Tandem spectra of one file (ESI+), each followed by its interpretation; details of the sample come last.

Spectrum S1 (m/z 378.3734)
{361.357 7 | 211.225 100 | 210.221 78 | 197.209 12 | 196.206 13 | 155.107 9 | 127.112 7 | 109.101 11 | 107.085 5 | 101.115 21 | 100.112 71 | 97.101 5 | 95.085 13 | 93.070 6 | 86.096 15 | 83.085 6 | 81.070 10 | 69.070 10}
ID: Ion formula probably C25H48NO+. Elutes at 9.1 min.
Peaks:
210.221: C14H28N+ (loss of C11H20O)
196.206: C13H26N+ (loss of C12H22O)
127.112: C8H15O+
109.101: C8H13+
107.085: C8H11+
100.112: C6H14N+
97.101: C7H13+
95.085: C7H11+
93.070: C7H9+
86.096: C5H12N+
83.085: C6H11+
81.070: C6H9+
69.070: C5H9+

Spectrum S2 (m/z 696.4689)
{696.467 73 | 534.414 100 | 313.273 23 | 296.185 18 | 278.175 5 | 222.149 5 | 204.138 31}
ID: Ion formula probably C38H66NO10+. Elutes at 9.5 min.
Peaks:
696.467: C38H66NO10+ precursor
534.414: C32H56NO5+ (loss of C6H10O5)
313.273: C19H37O3+
296.185: C16H26NO4+
278.175: C16H24NO3+
222.149: C13H20NO2+
204.138: C13H18NO+

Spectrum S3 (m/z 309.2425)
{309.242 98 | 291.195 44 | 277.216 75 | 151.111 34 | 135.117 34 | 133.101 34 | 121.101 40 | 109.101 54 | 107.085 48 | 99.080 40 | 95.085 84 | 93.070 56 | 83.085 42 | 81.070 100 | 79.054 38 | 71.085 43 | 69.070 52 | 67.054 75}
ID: A weak lead: FA 18:3;O methyl ester, C19H32O3, [M+H]+. Elutes at 10.0 min.
Peaks:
309.242: C19H33O3+ precursor
277.216: C18H29O2+ (loss of CH4O)
151.111: C10H15O+ (loss of C9H18O2)
135.117: C10H15+ (loss of C9H18O3)
133.101: C10H13+ (loss of C9H20O3)
121.101: C9H13+ (loss of C10H20O3)
109.101: C8H13+
107.085: C8H11+
99.080: C6H11O+
95.085: C7H11+
93.070: C7H9+
83.085: C6H11+
81.070: C6H9+
79.054: C6H7+
71.085: C5H11+
69.070: C5H9+
67.054: C5H7+

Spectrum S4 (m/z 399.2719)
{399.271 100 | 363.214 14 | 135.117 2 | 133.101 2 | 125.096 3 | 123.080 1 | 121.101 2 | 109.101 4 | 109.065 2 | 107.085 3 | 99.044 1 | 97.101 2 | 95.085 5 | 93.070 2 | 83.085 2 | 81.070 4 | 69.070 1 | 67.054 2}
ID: By mass alone: 135.117 C10H15+, 133.101 C10H13+, 125.096 C8H13O+, 123.080 C8H11O+, 121.101 C9H13+, 109.101 C8H13+, 109.065 C7H9O+, 107.085 C8H11+, 99.044 C5H7O2+, 97.101 C7H13+, 95.085 C7H11+, 93.070 C7H9+, 83.085 C6H11+, 81.070 C6H9+, 69.070 C5H9+, 67.054 C5H7+. Elutes at 9.0 min.

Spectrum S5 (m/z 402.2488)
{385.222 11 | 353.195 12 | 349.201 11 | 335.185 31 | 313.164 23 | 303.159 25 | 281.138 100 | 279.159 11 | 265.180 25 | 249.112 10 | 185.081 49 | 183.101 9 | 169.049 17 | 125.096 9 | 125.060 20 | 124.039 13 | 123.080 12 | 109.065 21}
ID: C20H36NO7+; most likely C20H32O7 as [M+NH4]+. No structure assigned. Elutes at 9.3 min.
Peaks:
385.222: C20H33O7+ (loss of NH3)
353.195: C19H29O6+ (loss of CH7NO)
349.201: C20H29O5+ (loss of 2 H2O + NH3)
335.185: C19H27O5+ (loss of CH9NO2)
313.164: C16H25O6+ (loss of C4H11NO)
303.159: C18H23O4+ (loss of C2H13NO3)
265.180: C16H25O3+ (loss of C4H11NO4)
185.081: C9H13O4+
183.101: C10H15O3+
169.049: C8H9O4+
125.096: C8H13O+
125.060: C7H9O2+
123.080: C8H11O+
109.065: C7H9O+

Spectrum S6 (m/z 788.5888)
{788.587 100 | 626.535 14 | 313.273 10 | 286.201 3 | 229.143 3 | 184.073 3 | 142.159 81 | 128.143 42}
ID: Precursor loses C6H10O5 to 626.535. By mass alone: 142.159 C9H20N+, 128.143 C8H18N+. Elutes at 9.6 min.

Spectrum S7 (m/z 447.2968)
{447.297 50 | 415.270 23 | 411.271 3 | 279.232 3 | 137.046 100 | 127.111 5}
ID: Precursor loses CH4O to 415.270. Tentative formulas, best first: C24H39N4O4+ (score 0.77, explains 94%). If right, neutral C24H38N4O4, [M+H]+. Under C24H39N4O4+: main product ions: 415.270 C23H35N4O3+, 137.046 C5H5N4O+, 127.111 C8H15O+. Elutes at 9.5 min.

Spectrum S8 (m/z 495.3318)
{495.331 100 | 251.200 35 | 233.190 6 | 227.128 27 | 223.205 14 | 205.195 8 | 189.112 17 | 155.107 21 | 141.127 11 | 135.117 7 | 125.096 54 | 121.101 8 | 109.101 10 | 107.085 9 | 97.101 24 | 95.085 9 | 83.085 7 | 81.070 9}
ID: Ion formula probably C28H47O7+. Elutes at 9.2 min.
Peaks:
495.331: C28H47O7+ precursor
251.200: C16H27O2+
233.190: C16H25O+
227.128: C12H19O4+
223.205: C15H27O+
205.195: C15H25+
189.112: C9H17O4+
155.107: C9H15O2+
141.127: C9H17O+
135.117: C10H15+
125.096: C8H13O+
121.101: C9H13+
109.101: C8H13+
107.085: C8H11+
97.101: C7H13+
95.085: C7H11+
83.085: C6H11+
81.070: C6H9+

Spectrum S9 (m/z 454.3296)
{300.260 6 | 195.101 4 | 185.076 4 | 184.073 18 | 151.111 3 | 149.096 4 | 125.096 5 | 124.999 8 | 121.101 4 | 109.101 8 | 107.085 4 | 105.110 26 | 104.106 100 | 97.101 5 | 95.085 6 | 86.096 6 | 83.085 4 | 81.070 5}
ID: Likely the lipid LPC O-14:0 (C22H48NO6P, [M+H]+). Elutes at 9.3 min.
Peaks:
195.101: C11H15O3+
184.073: C5H15NO4P+
125.096: C8H13O+
124.999: C2H6O4P+
121.101: C9H13+
109.101: C8H13+
104.106: C5H14NO+
97.101: C7H13+
95.085: C7H11+
86.096: C5H12N+
83.085: C6H11+
81.070: C6H9+

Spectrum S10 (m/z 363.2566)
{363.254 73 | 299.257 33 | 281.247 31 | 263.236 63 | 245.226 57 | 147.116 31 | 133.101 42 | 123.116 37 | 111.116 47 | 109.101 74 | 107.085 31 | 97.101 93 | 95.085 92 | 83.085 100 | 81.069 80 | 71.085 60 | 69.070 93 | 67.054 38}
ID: Tentative formulas, best first: C19H39O4S+ (score 0.71, explains 100%). If right, neutral C19H38O4S, [M+H]+. Under C19H39O4S+: fragment formulas: 299.257 C18H35O3+, 281.247 C18H33O2+, 263.236 C18H31O+, 245.226 C18H29+, 147.116 C11H15+, 133.101 C10H13+, 123.116 C9H15+, 111.116 C8H15+, 109.101 C8H13+, 107.085 C8H11+, 97.101 C7H13+, 95.085 C7H11+, 83.085 C6H11+, 81.069 C6H9+, 71.085 C5H11+, 69.070 C5H9+, 67.054 C5H7+. Elutes at 9.1 min.

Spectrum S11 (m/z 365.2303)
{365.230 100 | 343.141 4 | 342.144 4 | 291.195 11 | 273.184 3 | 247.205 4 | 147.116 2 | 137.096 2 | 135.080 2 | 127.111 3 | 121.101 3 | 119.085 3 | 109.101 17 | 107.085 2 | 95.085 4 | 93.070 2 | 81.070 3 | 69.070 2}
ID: By mass alone: 147.116 C11H15+, 137.096 C9H13O+, 135.080 C9H11O+, 127.111 C8H15O+, 121.101 C9H13+, 119.085 C9H11+, 109.101 C8H13+, 107.085 C8H11+, 95.085 C7H11+, 93.070 C7H9+, 81.070 C6H9+, 69.070 C5H9+. Tentative formulas, best first: C19H34NaO5+ (score 0.26, explains 90%). Elutes at 9.8 min.

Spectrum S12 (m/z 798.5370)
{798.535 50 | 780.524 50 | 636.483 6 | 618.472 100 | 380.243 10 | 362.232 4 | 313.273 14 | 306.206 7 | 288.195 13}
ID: Ion formula probably C43H76NO12+. Elutes at 9.4 min.
Peaks:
798.535: C43H76NO12+ precursor
780.524: C43H74NO11+ (loss of H2O)
636.483: C37H66NO7+ (loss of C6H10O5)
618.472: C37H64NO6+ (loss of C6H12O6)
380.243: C21H34NO5+
313.273: C19H37O3+
306.206: C18H28NO3+
288.195: C18H26NO2+

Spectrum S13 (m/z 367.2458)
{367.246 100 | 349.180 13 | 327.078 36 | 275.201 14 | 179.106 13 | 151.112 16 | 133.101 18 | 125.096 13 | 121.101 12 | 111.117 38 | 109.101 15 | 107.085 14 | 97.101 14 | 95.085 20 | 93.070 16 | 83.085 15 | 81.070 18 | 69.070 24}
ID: By mass alone: 151.112 C10H15O+, 133.101 C10H13+, 125.096 C8H13O+, 121.101 C9H13+, 111.117 C8H15+, 109.101 C8H13+, 107.085 C8H11+, 97.101 C7H13+, 95.085 C7H11+, 93.070 C7H9+, 83.085 C6H11+, 81.070 C6H9+, 69.070 C5H9+. Elutes at 9.9 min.

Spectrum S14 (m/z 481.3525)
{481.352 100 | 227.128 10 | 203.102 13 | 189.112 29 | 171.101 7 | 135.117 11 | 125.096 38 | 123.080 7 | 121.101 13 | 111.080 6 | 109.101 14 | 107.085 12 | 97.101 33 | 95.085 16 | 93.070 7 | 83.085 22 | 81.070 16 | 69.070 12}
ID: Ion formula probably C28H49O6+. Elutes at 9.7 min.
Peaks:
481.352: C28H49O6+ precursor
227.128: C12H19O4+
189.112: C9H17O4+
171.101: C9H15O3+
135.117: C10H15+
125.096: C8H13O+
123.080: C8H11O+
121.101: C9H13+
111.080: C7H11O+
109.101: C8H13+
107.085: C8H11+
97.101: C7H13+
95.085: C7H11+
93.070: C7H9+
83.085: C6H11+
81.070: C6H9+
69.070: C5H9+

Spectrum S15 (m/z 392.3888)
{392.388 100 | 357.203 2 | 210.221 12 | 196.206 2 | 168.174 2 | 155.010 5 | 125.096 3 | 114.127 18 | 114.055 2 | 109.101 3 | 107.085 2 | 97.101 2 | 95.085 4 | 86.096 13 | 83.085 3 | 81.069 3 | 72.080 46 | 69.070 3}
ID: Ion formula probably C26H50NO+. Elutes at 9.3 min.
Peaks:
392.388: C26H50NO+ precursor
210.221: C14H28N+ (loss of C12H22O)
196.206: C13H26N+ (loss of C13H24O)
168.174: C11H22N+
125.096: C8H13O+
114.127: C7H16N+
109.101: C8H13+
97.101: C7H13+
95.085: C7H11+
86.096: C5H12N+
83.085: C6H11+
81.069: C6H9+
72.080: C4H10N+
69.070: C5H9+

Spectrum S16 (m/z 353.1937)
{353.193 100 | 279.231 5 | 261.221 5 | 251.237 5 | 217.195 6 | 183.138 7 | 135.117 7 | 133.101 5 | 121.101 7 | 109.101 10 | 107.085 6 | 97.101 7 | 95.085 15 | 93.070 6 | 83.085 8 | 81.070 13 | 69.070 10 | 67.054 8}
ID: Ion formula probably C17H30NaO6+. Another ion of the same compound would help confirm this. Elutes at 9.1 min.
Peaks:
353.193: C17H30NaO6+ precursor
217.195: C16H25+ (loss of CH5NaO6)
183.138: C11H19O2+ (loss of C6H11NaO4)
135.117: C10H15+
133.101: C10H13+
121.101: C9H13+
109.101: C8H13+
107.085: C8H11+
97.101: C7H13+
95.085: C7H11+
93.070: C7H9+
83.085: C6H11+
81.070: C6H9+
69.070: C5H9+
67.054: C5H7+

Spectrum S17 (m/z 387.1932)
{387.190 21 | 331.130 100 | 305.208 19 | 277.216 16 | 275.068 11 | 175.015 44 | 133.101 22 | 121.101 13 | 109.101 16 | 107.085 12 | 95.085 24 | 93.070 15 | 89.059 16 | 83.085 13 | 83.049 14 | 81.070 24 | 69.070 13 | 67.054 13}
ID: Precursor loses C4H8 to 331.130. By mass alone: 133.101 C10H13+, 121.101 C9H13+, 109.101 C8H13+, 107.085 C8H11+, 95.085 C7H11+, 93.070 C7H9+, 89.059 C4H9O2+, 83.085 C6H11+, 83.049 C5H7O+, 81.070 C6H9+, 69.070 C5H9+, 67.054 C5H7+. Tentative formulas, best first: C19H32O6P+ (score 0.34, explains 95%). Elutes at 9.0 min.

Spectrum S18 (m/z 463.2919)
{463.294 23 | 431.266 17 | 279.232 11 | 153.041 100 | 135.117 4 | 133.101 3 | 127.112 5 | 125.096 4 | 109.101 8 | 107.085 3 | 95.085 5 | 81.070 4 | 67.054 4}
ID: Ion formula probably C24H39N4O5+. Elutes at 9.4 min.
Peaks:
463.294: C24H39N4O5+ precursor
279.232: C18H31O2+ (loss of C6H8N4O3)
153.041: C5H5N4O2+
127.112: C8H15O+
125.096: C8H13O+
109.101: C8H13+
95.085: C7H11+
81.070: C6H9+

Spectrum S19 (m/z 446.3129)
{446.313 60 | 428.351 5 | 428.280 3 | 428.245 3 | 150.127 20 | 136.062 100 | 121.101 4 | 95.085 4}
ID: By mass alone: 150.127 C10H16N+, 136.062 C5H6N5+. Tentative formulas, best first: C24H40N5O3+ (score 0.28, explains 80%). Elutes at 9.1 min.

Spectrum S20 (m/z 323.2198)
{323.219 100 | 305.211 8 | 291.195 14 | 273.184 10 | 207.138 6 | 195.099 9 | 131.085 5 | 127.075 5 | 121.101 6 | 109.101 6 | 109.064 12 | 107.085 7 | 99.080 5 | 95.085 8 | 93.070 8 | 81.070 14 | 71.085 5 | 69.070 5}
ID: By mass alone: 131.085 C10H11+, 127.075 C7H11O2+, 121.101 C9H13+, 109.101 C8H13+, 109.064 C7H9O+, 107.085 C8H11+, 99.080 C6H11O+, 95.085 C7H11+, 93.070 C7H9+, 81.070 C6H9+, 71.085 C5H11+, 69.070 C5H9+. Elutes at 9.8 min.

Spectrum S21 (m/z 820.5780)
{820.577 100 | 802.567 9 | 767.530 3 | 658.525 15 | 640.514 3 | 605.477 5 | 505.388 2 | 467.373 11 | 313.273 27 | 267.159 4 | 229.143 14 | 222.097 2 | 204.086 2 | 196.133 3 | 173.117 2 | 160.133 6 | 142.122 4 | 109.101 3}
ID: A weak lead: Hex2Cer 31:1;O2, C43H81NO13, [M+H]+. Elutes at 9.2 min.
Peaks:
820.577: C43H82NO13+ precursor
802.567: C43H80NO12+ (loss of H2O)
767.530: C43H75O11+ (loss of 2 H2O + NH3)
658.525: C37H72NO8+ (loss of C6H10O5)
640.514: C37H70NO7+ (loss of C6H12O6)
467.373: C28H51O5+
313.273: C19H37O3+
267.159: C15H23O4+
229.143: C12H21O4+
222.097: C8H16NO6+
204.086: C8H14NO5+
196.133: C11H18NO2+
173.117: C9H17O3+
160.133: C8H18NO2+
142.122: C8H16NO+
109.101: C8H13+

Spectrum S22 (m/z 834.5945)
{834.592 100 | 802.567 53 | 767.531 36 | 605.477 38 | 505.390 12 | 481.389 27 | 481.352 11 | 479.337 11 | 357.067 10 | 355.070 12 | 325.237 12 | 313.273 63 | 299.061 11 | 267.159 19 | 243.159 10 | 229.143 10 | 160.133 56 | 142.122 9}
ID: Precursor loses CH4O to 802.567. By mass alone: 160.133 C8H18NO2+, 142.122 C8H16NO+. Elutes at 9.6 min.

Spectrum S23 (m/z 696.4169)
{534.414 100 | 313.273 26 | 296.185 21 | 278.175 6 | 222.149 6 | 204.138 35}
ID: Tentative formulas, best first: C33H62NO14+ (score 0.79, explains 100%). If right, neutral C33H58O14, [M+NH4]+. Under C33H62NO14+: fragments: 313.273 C19H37O3+, 296.185 C16H26NO4+, 278.175 C16H24NO3+, 222.149 C13H20NO2+, 204.138 C13H18NO+. Elutes at 9.4 min.

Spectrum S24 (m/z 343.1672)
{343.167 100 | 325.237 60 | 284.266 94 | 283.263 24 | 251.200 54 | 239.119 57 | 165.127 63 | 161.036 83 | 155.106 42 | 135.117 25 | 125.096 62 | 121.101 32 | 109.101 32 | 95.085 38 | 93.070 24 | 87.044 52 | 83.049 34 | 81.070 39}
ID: By mass alone: 165.127 C11H17O+, 155.106 C9H15O2+, 135.117 C10H15+, 125.096 C8H13O+, 121.101 C9H13+, 109.101 C8H13+, 95.085 C7H11+, 93.070 C7H9+, 87.044 C4H7O2+, 83.049 C5H7O+, 81.070 C6H9+. Elutes at 9.3 min.

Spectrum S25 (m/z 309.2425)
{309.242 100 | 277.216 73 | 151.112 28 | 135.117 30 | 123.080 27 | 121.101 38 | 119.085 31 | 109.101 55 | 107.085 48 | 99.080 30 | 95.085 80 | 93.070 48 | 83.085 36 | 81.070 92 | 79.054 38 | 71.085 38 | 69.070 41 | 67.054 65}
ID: A weak lead: FA 18:3;O methyl ester, C19H32O3, [M+H]+. Elutes at 9.5 min.
Peaks:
309.242: C19H33O3+ precursor
277.216: C18H29O2+ (loss of CH4O)
151.112: C10H15O+ (loss of C9H18O2)
135.117: C10H15+ (loss of C9H18O3)
123.080: C8H11O+ (loss of C11H22O2)
121.101: C9H13+ (loss of C10H20O3)
119.085: C9H11+ (loss of C10H22O3)
109.101: C8H13+
107.085: C8H11+
99.080: C6H11O+
95.085: C7H11+
93.070: C7H9+
83.085: C6H11+
81.070: C6H9+
79.054: C6H7+
71.085: C5H11+
69.070: C5H9+
67.054: C5H7+

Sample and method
Acquired on: Orbitrap Fusion Lumos
Study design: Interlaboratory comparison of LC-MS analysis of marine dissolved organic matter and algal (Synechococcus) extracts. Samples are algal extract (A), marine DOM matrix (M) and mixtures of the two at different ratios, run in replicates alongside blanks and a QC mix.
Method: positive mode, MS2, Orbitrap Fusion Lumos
Material: algal extract
Dataset: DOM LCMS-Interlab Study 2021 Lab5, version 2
